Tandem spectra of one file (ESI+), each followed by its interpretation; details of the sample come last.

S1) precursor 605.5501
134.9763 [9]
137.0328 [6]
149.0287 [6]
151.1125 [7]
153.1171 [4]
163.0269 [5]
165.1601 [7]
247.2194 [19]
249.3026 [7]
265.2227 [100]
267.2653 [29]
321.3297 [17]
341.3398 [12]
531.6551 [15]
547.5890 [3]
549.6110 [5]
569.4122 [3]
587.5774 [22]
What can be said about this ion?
Ion formula C39H73O4+; adduct and structure open. This scan alone may not settle the call. Some main peaks are unassigned, so the spectrum may be mixed. It comes off at 54.6 min.

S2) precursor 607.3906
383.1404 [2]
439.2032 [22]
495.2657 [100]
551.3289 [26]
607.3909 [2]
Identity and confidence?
Likely formula C38H55O4P ([M+H]+, ion C38H56O4P+). Class: Organic phosphoric acids and derivatives. Estimated probability 0.88. It comes off at 54.9 min.
Fragment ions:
  439.2032 = C26H32O4P+
  495.2657 = C30H40O4P+
  551.3289 = C34H48O4P+ (C4H8 lost)
  607.3909 = C38H56O4P+ precursor
Candidates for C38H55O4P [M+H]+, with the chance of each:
  CC(C)(C)c1ccc(OP(=O)(Oc2ccc(C(C)(C)C)cc2C(C)(C)C)Oc2ccc(C(C)(C)C)cc2C(C)(C)C)cc1 (in silico), p=0.16
  (2-tert-butylphenyl) bis(2,4-ditert-butylphenyl) phosphate, CC(C)(C)c1ccc(OP(=O)(Oc2ccccc2C(C)(C)C)Oc2ccc(C(C)(C)C)cc2C(C)(C)C)c(C(C)(C)C)c1, p=0.04
  not listed, p=0.80

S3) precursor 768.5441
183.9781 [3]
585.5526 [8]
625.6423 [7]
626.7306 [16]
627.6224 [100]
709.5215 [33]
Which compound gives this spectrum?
Tentative composition C43H77NO8P+. The selected precursor is its M+2 isotope peak. It comes off at 54.9 min.

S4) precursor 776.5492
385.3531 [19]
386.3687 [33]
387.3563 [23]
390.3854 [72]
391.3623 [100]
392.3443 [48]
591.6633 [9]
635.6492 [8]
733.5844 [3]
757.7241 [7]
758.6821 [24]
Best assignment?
Tentative composition C45H77NO7P+. The selected precursor is its M+2 isotope peak. It comes off at 55.0 min.

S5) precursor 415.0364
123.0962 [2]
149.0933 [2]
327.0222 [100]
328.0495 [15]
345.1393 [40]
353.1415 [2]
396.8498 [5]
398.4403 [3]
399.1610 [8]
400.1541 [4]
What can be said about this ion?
Reads as inorganic or metal-containing ion. This scan alone may not settle the call. Estimated probability 0.78. It comes off at 55.1 min.

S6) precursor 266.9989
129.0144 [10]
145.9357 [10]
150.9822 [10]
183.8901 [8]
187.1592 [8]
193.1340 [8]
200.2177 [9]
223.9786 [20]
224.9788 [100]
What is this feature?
Reads as inorganic or metal-containing ion. Estimated probability 0.65. It comes off at 55.1 min.

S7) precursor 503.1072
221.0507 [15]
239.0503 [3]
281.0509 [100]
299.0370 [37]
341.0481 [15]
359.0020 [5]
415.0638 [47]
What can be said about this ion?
Reads as siloxane background ion. This scan alone may not settle the call. Estimated probability 0.93. It comes off at 55.1 min.

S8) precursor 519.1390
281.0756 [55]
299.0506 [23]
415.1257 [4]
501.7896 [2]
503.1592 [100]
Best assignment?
Reads as siloxane background ion. This scan alone may not settle the call. Estimated probability 0.93. It comes off at 55.1 min.

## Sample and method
Organism or sample type: Homo sapiens
MS platform: LTQ Orbitrap Velos
Preparation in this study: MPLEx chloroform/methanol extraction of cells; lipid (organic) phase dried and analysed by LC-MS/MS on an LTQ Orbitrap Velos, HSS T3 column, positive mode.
Sample: treatment: mock infection (no virus); material: primary lung fibroblasts; time: 24 h; method: lipidomics LC-MS/MS, positive mode, HSS T3, LTQ Orbitrap Velos
Dataset: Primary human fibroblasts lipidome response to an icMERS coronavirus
